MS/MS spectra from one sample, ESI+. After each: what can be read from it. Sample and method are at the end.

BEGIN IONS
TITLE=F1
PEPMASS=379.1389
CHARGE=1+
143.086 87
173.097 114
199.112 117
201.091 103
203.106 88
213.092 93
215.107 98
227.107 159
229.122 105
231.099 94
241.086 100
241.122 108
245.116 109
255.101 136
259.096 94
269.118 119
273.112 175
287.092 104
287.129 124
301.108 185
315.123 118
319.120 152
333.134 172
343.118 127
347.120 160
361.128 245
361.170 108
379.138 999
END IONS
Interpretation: Likely formula C19H22O8 ([M+H]+, ion C19H23O8+). Eluted at 300 s.
Peaks: 379.138 = precursor | 333.134 = C18H21O6+ (loss of CH2O2) | 315.123 = C18H19O5+ (loss of CH2O2 + H2O) | 301.108 = C17H17O5+ (loss of C2H6O3) | 287.129 = C17H19O4+ (loss of C2H4O4) | 287.092 = C16H15O5+ (loss of C3H8O3) | 273.112 = C16H17O4+ | 269.118 = C17H17O3+ | 241.122 = C16H17O2+ | 241.086 = C15H13O3+ | 229.122 = C15H17O2+ | 227.107 = C15H15O2+ | 215.107 = C14H15O2+ | 213.092 = C14H13O2+ | 199.112 = C14H15O+ | 173.097 = C12H13O+ | 143.086 = C11H11+

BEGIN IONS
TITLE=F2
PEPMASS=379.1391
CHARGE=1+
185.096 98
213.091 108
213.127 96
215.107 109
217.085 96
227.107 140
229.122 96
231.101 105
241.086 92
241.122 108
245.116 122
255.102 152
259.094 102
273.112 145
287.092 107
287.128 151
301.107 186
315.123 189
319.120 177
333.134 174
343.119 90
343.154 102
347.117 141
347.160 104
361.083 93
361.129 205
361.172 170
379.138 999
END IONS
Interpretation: Likely formula C19H22O8 ([M+H]+, ion C19H23O8+). Eluted at 308 s.
Peaks: 379.138 = precursor | 361.129 = C19H21O7+ (loss of H2O) | 343.119 = C19H19O6+ (loss of 2 H2O) | 333.134 = C18H21O6+ (loss of CH2O2) | 301.107 = C17H17O5+ (loss of C2H6O3) | 287.128 = C17H19O4+ (loss of C2H4O4) | 287.092 = C16H15O5+ (loss of C3H8O3) | 273.112 = C16H17O4+ | 255.102 = C16H15O3+ | 229.122 = C15H17O2+ | 227.107 = C15H15O2+ | 215.107 = C14H15O2+ | 213.127 = C15H17O+ | 213.091 = C14H13O2+ | 185.096 = C13H13O+

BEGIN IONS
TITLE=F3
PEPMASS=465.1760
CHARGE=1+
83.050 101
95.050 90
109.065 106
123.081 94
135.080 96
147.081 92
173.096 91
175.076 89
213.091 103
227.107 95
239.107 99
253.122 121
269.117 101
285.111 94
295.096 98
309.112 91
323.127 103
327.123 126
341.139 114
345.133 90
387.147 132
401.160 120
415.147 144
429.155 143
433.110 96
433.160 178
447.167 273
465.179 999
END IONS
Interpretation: Tentative composition C23H29O10+. Eluted at 321 s.
Peaks: 465.179 = precursor | 447.167 = C23H27O9+ (loss of H2O) | 429.155 = C23H25O8+ (loss of 2 H2O) | 401.160 = C22H25O7+ (loss of CH2O2 + H2O) | 341.139 = C20H21O5+ | 253.122 = C17H17O2+ | 239.107 = C16H15O2+ | 227.107 = C15H15O2+ | 213.091 = C14H13O2+ | 175.076 = C11H11O2+ | 173.096 = C12H13O+ | 147.081 = C10H11O+ | 135.080 = C9H11O+ | 123.081 = C8H11O+ | 109.065 = C7H9O+ | 95.050 = C6H7O+ | 83.050 = C5H7O+

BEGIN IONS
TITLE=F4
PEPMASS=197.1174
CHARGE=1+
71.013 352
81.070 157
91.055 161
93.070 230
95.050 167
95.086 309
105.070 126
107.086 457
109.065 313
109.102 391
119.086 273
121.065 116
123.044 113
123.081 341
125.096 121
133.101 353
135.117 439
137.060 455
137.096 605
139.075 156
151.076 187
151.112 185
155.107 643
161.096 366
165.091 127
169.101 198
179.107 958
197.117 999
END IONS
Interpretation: Likely formula C11H16O3 ([M+H]+, ion C11H17O3+). Eluted at 321 s.
Chance of each structure for C11H16O3 [M+H]+: Loliolide, CC1(C)CC(O)CC2(C)OC(=O)C=C12: 14% | not listed: 86%
Peaks: 197.117 = precursor | 179.107 = C11H15O2+ (loss of H2O) | 165.091 = C10H13O2+ (loss of CH4O) | 161.096 = C11H13O+ (loss of 2 H2O) | 155.107 = C9H15O2+ (loss of C2H2O) | 151.112 = C10H15O+ (loss of CH2O2) | 151.076 = C9H11O2+ (loss of C2H6O) | 139.075 = C8H11O2+ (loss of C3H6O) | 137.096 = C9H13O+ (loss of C2H4O2) | 137.060 = C8H9O2+ (loss of C3H8O) | 135.117 = C10H15+ (loss of CH2O3) | 133.101 = C10H13+ (loss of CH2O2 + H2O) | 125.096 = C8H13O+ (loss of C3H4O2) | 123.081 = C8H11O+ (loss of C3H6O2) | 123.044 = C7H7O2+ (loss of C4H10O) | 121.065 = C8H9O+ (loss of C3H8O2) | 119.086 = C9H11+ (loss of C2H6O3) | 109.102 = C8H13+ (loss of C3H4O3) | 109.065 = C7H9O+ (loss of C4H8O2) | 107.086 = C8H11+ (loss of C3H6O3) | 105.070 = C8H9+ (loss of C3H8O3) | 95.086 = C7H11+ | 95.050 = C6H7O+ | 93.070 = C7H9+ | 91.055 = C7H7+ | 81.070 = C6H9+ | 71.013 = C3H3O2+

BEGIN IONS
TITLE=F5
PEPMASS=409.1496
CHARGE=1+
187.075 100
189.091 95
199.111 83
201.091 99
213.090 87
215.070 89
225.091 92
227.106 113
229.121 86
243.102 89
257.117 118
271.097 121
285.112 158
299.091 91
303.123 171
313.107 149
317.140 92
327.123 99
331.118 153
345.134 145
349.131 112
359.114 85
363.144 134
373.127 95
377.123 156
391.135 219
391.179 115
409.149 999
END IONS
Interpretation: Likely formula C20H24O9 ([M+H]+, ion C20H25O9+). Eluted at 313 s.
Peaks: 409.149 = precursor | 377.123 = C19H21O8+ (loss of CH4O) | 363.144 = C19H23O7+ (loss of CH2O2) | 359.114 = C19H19O7+ (loss of CH6O2) | 345.134 = C19H21O6+ (loss of CH2O2 + H2O) | 331.118 = C18H19O6+ (loss of C2H6O3) | 327.123 = C19H19O5+ (loss of CH6O4) | 317.140 = C18H21O5+ (loss of C2H4O4) | 303.123 = C17H19O5+ | 271.097 = C16H15O4+ | 257.117 = C16H17O3+ | 243.102 = C15H15O3+ | 225.091 = C15H13O2+ | 215.070 = C13H11O3+ | 189.091 = C12H13O2+ | 187.075 = C12H11O2+

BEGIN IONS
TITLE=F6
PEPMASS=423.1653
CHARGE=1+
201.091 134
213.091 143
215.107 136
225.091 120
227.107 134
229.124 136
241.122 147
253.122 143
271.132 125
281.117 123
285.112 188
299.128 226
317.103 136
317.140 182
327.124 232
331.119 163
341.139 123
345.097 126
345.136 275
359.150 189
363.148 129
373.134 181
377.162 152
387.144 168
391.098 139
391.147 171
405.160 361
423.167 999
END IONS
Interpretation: Likely formula C21H26O9 ([M+H]+, ion C21H27O9+). Eluted at 312 s.
Peaks: 423.167 = precursor | 359.150 = C20H23O6+ (loss of CH2O2 + H2O) | 345.097 = C18H17O7+ (loss of C3H10O2) | 341.139 = C20H21O5+ (loss of CH6O4) | 331.119 = C18H19O6+ (loss of C3H8O3) | 327.124 = C19H19O5+ (loss of C2H8O4) | 317.140 = C18H21O5+ | 317.103 = C17H17O6+ | 299.128 = C18H19O4+ | 285.112 = C17H17O4+ | 281.117 = C18H17O3+ | 253.122 = C17H17O2+ | 241.122 = C16H17O2+ | 229.124 = C15H17O2+ | 227.107 = C15H15O2+ | 225.091 = C15H13O2+ | 215.107 = C14H15O2+ | 213.091 = C14H13O2+ | 201.091 = C13H13O2+

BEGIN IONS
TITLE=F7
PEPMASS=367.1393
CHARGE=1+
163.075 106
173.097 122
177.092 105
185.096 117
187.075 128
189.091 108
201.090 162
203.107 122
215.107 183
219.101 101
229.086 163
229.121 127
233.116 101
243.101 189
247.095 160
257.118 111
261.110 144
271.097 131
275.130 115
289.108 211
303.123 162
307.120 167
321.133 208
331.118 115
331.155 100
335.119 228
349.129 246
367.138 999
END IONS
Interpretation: Tentative composition C18H23O8+. Eluted at 310 s.
Peaks: 367.138 = precursor | 349.129 = C18H21O7+ (loss of H2O) | 321.133 = C17H21O6+ (loss of CH2O2) | 303.123 = C17H19O5+ (loss of CH2O2 + H2O) | 289.108 = C16H17O5+ (loss of C2H6O3) | 275.130 = C16H19O4+ (loss of C2H4O4) | 271.097 = C16H15O4+ (loss of C2H8O4) | 257.118 = C16H17O3+ | 229.086 = C14H13O3+ | 215.107 = C14H15O2+ | 203.107 = C13H15O2+ | 189.091 = C12H13O2+ | 187.075 = C12H11O2+ | 185.096 = C13H13O+ | 177.092 = C11H13O2+ | 173.097 = C12H13O+ | 163.075 = C10H11O2+

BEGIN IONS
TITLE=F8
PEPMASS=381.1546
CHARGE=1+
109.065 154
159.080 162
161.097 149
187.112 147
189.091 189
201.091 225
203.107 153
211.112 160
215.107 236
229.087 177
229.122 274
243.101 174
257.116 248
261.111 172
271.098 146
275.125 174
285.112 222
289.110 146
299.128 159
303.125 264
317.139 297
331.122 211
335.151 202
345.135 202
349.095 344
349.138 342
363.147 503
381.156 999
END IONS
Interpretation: Composition C19H25O8+; not identified further. Eluted at 307 s.
Peaks: 381.156 = precursor | 345.135 = C19H21O6+ (loss of 2 H2O) | 335.151 = C18H23O6+ (loss of CH2O2) | 317.139 = C18H21O5+ (loss of CH2O2 + H2O) | 299.128 = C18H19O4+ (loss of CH6O4) | 271.098 = C16H15O4+ | 229.087 = C14H13O3+ | 215.107 = C14H15O2+ | 211.112 = C15H15O+ | 203.107 = C13H15O2+ | 201.091 = C13H13O2+ | 189.091 = C12H13O2+ | 187.112 = C13H15O+ | 161.097 = C11H13O+ | 159.080 = C11H11O+ | 109.065 = C7H9O+

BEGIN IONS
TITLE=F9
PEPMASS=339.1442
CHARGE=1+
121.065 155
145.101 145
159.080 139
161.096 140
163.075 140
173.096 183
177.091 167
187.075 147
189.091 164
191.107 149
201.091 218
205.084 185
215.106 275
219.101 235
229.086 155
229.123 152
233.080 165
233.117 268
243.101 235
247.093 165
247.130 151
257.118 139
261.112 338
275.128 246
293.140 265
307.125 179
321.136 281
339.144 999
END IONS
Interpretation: Likely formula C17H22O7 ([M+H]+, ion C17H23O7+). This scan alone may not settle the call. Eluted at 317 s.
Peaks: 339.144 = precursor | 293.140 = C16H21O5+ (loss of CH2O2) | 275.128 = C16H19O4+ (loss of CH2O2 + H2O) | 257.118 = C16H17O3+ (loss of CH6O4) | 229.123 = C15H17O2+ | 229.086 = C14H13O3+ | 215.106 = C14H15O2+ | 201.091 = C13H13O2+ | 191.107 = C12H15O2+ | 189.091 = C12H13O2+ | 177.091 = C11H13O2+ | 173.096 = C12H13O+ | 163.075 = C10H11O2+ | 161.096 = C11H13O+ | 159.080 = C11H11O+ | 145.101 = C11H13+ | 121.065 = C8H9O+

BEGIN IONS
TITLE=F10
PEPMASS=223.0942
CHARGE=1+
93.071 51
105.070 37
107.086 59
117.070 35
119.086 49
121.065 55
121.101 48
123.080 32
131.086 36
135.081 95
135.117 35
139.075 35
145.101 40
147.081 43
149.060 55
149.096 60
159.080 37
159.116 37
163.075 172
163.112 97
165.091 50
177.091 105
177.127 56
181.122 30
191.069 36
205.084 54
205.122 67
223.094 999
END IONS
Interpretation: Likely formula C10H16O4 ([M+Na]+, ion C10H16NaO4+). Eluted at 307 s.
Chance of each structure for C10H16O4 [M+Na]+: Camphoric acid, CC1(C(=O)O)CCC(C(=O)O)C1(C)C: 10% | not listed: 90%
Peaks: 223.094 = precursor | 205.084 = C10H14NaO3+ (loss of H2O) | 191.069 = C9H12NaO3+ (loss of CH4O) | 165.091 = C10H13O2+ (loss of H3NaO2) | 163.075 = C10H11O2+ (loss of H5NaO2) | 149.096 = C10H13O+ (loss of H3NaO3) | 149.060 = C9H9O2+ (loss of CH7NaO2) | 147.081 = C10H11O+ (loss of H5NaO3) | 139.075 = C8H11O2+ (loss of C2H5NaO2) | 135.081 = C9H11O+ (loss of CH5NaO3) | 131.086 = C10H11+ (loss of H5NaO4) | 123.080 = C8H11O+ | 121.101 = C9H13+ | 121.065 = C8H9O+ | 119.086 = C9H11+ | 117.070 = C9H9+ | 107.086 = C8H11+ | 105.070 = C8H9+ | 93.071 = C7H9+

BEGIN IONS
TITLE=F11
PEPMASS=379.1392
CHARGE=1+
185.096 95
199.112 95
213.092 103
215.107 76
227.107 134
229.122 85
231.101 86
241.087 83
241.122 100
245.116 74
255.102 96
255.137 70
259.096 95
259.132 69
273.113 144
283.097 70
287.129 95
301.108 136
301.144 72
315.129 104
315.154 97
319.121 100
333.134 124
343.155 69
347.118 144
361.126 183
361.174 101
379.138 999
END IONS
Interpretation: Composition C19H23O8+; not identified further. Eluted at 316 s.
Peaks: 379.138 = precursor | 333.134 = C18H21O6+ (loss of CH2O2) | 301.144 = C18H21O4+ (loss of CH2O4) | 301.108 = C17H17O5+ (loss of C2H6O3) | 287.129 = C17H19O4+ (loss of C2H4O4) | 283.097 = C17H15O4+ (loss of C2H8O4) | 273.113 = C16H17O4+ | 255.102 = C16H15O3+ | 241.087 = C15H13O3+ | 229.122 = C15H17O2+ | 227.107 = C15H15O2+ | 215.107 = C14H15O2+ | 213.092 = C14H13O2+ | 199.112 = C14H15O+ | 185.096 = C13H13O+

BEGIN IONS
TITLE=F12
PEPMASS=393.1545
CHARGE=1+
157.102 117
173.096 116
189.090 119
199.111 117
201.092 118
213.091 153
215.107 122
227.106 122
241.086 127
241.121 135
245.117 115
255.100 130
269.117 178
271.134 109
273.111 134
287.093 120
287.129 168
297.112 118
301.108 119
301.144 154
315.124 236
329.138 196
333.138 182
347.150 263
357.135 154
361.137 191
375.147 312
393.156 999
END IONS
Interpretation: Likely formula C20H24O8 ([M+H]+, ion C20H25O8+). Eluted at 303 s.
Peaks: 393.156 = precursor | 357.135 = C20H21O6+ (loss of 2 H2O) | 347.150 = C19H23O6+ (loss of CH2O2) | 315.124 = C18H19O5+ (loss of C2H6O3) | 301.144 = C18H21O4+ (loss of C2H4O4) | 301.108 = C17H17O5+ (loss of C3H8O3) | 287.129 = C17H19O4+ | 271.134 = C17H19O3+ | 269.117 = C17H17O3+ | 241.086 = C15H13O3+ | 215.107 = C14H15O2+ | 213.091 = C14H13O2+ | 201.092 = C13H13O2+ | 199.111 = C14H15O+ | 173.096 = C12H13O+ | 157.102 = C12H13+

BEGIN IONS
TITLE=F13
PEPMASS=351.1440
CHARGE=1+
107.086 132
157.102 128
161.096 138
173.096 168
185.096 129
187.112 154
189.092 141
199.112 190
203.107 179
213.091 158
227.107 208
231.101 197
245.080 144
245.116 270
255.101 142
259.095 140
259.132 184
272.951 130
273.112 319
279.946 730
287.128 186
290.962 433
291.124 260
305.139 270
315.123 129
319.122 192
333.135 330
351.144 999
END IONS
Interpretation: Likely formula C18H22O7 ([M+H]+, ion C18H23O7+). Eluted at 322 s.
Peaks: 351.144 = precursor | 333.135 = C18H21O6+ (loss of H2O) | 315.123 = C18H19O5+ (loss of 2 H2O) | 305.139 = C17H21O5+ (loss of CH2O2) | 291.124 = C16H19O5+ (loss of C2H4O2) | 287.128 = C17H19O4+ (loss of CH2O2 + H2O) | 273.112 = C16H17O4+ (loss of C2H6O3) | 255.101 = C16H15O3+ (loss of C2H8O4) | 231.101 = C14H15O3+ | 227.107 = C15H15O2+ | 213.091 = C14H13O2+ | 203.107 = C13H15O2+ | 199.112 = C14H15O+ | 189.092 = C12H13O2+ | 187.112 = C13H15O+ | 185.096 = C13H13O+ | 173.096 = C12H13O+ | 161.096 = C11H13O+ | 157.102 = C12H13+ | 107.086 = C8H11+

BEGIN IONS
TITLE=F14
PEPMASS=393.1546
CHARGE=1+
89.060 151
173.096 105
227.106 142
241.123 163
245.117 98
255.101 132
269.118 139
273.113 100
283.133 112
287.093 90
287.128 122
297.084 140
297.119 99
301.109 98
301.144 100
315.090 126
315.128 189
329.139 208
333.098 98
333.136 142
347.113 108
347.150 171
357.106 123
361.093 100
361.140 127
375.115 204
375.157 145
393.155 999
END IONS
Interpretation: Tentative composition C20H25O8+. Eluted at 309 s.
Peaks: 393.155 = precursor | 347.150 = C19H23O6+ (loss of CH2O2) | 347.113 = C18H19O7+ (loss of C2H6O) | 333.098 = C17H17O7+ (loss of C3H8O) | 329.139 = C19H21O5+ (loss of CH2O2 + H2O) | 301.144 = C18H21O4+ (loss of C2H4O4) | 301.109 = C17H17O5+ (loss of C3H8O3) | 287.128 = C17H19O4+ | 287.093 = C16H15O5+ | 283.133 = C18H19O3+ | 273.113 = C16H17O4+ | 269.118 = C17H17O3+ | 245.117 = C15H17O3+ | 241.123 = C16H17O2+ | 173.096 = C12H13O+ | 89.060 = C4H9O2+

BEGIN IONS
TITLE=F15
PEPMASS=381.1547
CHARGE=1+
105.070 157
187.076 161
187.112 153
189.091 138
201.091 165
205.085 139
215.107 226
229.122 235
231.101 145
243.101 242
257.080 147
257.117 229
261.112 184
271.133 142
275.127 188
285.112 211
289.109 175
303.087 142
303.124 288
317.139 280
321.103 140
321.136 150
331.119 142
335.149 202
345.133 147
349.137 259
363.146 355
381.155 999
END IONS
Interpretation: Likely formula C19H24O8 ([M+H]+, ion C19H25O8+). Eluted at 323 s.
Peaks: 381.155 = precursor | 363.146 = C19H23O7+ (loss of H2O) | 335.149 = C18H23O6+ (loss of CH2O2) | 331.119 = C18H19O6+ (loss of CH6O2) | 317.139 = C18H21O5+ (loss of CH2O2 + H2O) | 303.124 = C17H19O5+ (loss of C2H6O3) | 303.087 = C16H15O6+ (loss of C3H10O2) | 285.112 = C17H17O4+ (loss of C2H8O4) | 271.133 = C17H19O3+ | 261.112 = C15H17O4+ | 257.117 = C16H17O3+ | 215.107 = C14H15O2+ | 201.091 = C13H13O2+ | 189.091 = C12H13O2+ | 187.112 = C13H15O+ | 187.076 = C12H11O2+ | 105.070 = C8H9+

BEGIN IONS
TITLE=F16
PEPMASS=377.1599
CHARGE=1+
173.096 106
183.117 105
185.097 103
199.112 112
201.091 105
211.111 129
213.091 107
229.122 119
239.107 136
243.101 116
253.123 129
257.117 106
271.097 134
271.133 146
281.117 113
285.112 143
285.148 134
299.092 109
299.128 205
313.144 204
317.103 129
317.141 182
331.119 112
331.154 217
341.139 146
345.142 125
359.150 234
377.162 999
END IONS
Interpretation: Likely formula C20H24O7 ([M+H]+, ion C20H25O7+). Eluted at 323 s.
Peaks: 377.162 = precursor | 359.150 = C20H23O6+ (loss of H2O) | 341.139 = C20H21O5+ (loss of 2 H2O) | 331.119 = C18H19O6+ (loss of C2H6O) | 317.103 = C17H17O6+ (loss of C3H8O) | 313.144 = C19H21O4+ (loss of CH2O2 + H2O) | 299.128 = C18H19O4+ (loss of C2H6O3) | 299.092 = C17H15O5+ (loss of C3H10O2) | 285.112 = C17H17O4+ (loss of C3H8O3) | 271.133 = C17H19O3+ | 271.097 = C16H15O4+ | 257.117 = C16H17O3+ | 253.123 = C17H17O2+ | 239.107 = C16H15O2+ | 213.091 = C14H13O2+ | 201.091 = C13H13O2+ | 199.112 = C14H15O+ | 185.097 = C13H13O+ | 183.117 = C14H15+ | 173.096 = C12H13O+

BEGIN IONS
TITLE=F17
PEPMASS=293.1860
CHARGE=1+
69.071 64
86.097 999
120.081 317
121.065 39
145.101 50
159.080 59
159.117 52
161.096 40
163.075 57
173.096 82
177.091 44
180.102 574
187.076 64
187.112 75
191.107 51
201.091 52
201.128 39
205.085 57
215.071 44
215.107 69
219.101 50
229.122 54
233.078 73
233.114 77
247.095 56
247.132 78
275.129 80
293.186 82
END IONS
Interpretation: [M+H]+ of C16H24N2O3; a weak lead is COC(=O)C(Cc1ccccc1)NC(=O)C(N)CC(C)C or something close to it. Likely class: Carboxylic acids and derivatives. Eluted at 318 s.
Chance of each structure for C16H24N2O3 [M+H]+: COC(=O)C(Cc1ccccc1)NC(=O)C(N)CC(C)C: 39% | not listed: 61%
Peaks: 293.186 = precursor | 229.122 = C15H17O2+ (loss of CH8N2O) | 215.107 = C14H15O2+ (loss of C2H10N2O) | 201.091 = C13H13O2+ (loss of C3H12N2O) | 191.107 = C12H15O2+ | 187.112 = C13H15O+ | 180.102 = C10H14NO2+ | 177.091 = C11H13O2+ | 173.096 = C12H13O+ | 163.075 = C10H11O2+ | 159.117 = C12H15+ | 159.080 = C11H11O+ | 145.101 = C11H13+ | 120.081 = C8H10N+ | 86.097 = C5H12N+ | 69.071 = C5H9+

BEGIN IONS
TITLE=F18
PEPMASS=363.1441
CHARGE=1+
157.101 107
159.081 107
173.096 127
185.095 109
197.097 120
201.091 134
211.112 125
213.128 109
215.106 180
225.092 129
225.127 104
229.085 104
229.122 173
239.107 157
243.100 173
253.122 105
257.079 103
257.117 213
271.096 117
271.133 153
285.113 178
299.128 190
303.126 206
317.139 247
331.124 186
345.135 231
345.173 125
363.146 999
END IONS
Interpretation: Likely formula C19H22O7 ([M+H]+, ion C19H23O7+). Eluted at 316 s.
Peaks: 363.146 = precursor | 345.135 = C19H21O6+ (loss of H2O) | 317.139 = C18H21O5+ (loss of CH2O2) | 299.128 = C18H19O4+ (loss of CH2O2 + H2O) | 285.113 = C17H17O4+ (loss of C2H6O3) | 271.133 = C17H19O3+ (loss of C2H4O4) | 257.117 = C16H17O3+ | 239.107 = C16H15O2+ | 225.127 = C16H17O+ | 225.092 = C15H13O2+ | 213.128 = C15H17O+ | 211.112 = C15H15O+ | 201.091 = C13H13O2+ | 197.097 = C14H13O+ | 173.096 = C12H13O+ | 159.081 = C11H11O+ | 157.101 = C12H13+

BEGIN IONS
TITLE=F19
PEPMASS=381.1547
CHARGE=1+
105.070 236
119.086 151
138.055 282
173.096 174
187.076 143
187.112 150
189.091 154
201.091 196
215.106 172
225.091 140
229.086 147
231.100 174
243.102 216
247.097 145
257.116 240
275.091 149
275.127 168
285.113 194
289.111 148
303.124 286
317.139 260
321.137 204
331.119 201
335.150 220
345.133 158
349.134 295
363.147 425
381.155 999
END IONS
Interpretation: Likely formula C19H24O8 ([M+H]+, ion C19H25O8+). Eluted at 314 s.
Peaks: 381.155 = precursor | 335.150 = C18H23O6+ (loss of CH2O2) | 331.119 = C18H19O6+ (loss of CH6O2) | 317.139 = C18H21O5+ (loss of CH2O2 + H2O) | 303.124 = C17H19O5+ (loss of C2H6O3) | 285.113 = C17H17O4+ (loss of C2H8O4) | 275.091 = C15H15O5+ | 247.097 = C14H15O4+ | 243.102 = C15H15O3+ | 215.106 = C14H15O2+ | 201.091 = C13H13O2+ | 189.091 = C12H13O2+ | 187.112 = C13H15O+ | 187.076 = C12H11O2+ | 173.096 = C12H13O+ | 119.086 = C9H11+ | 105.070 = C8H9+

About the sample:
Source given for the study: environmental samples
Sample: material: algae extract 5% in marine DOM; extract: PPL solid-phase extraction; method: laboratory 7
Project: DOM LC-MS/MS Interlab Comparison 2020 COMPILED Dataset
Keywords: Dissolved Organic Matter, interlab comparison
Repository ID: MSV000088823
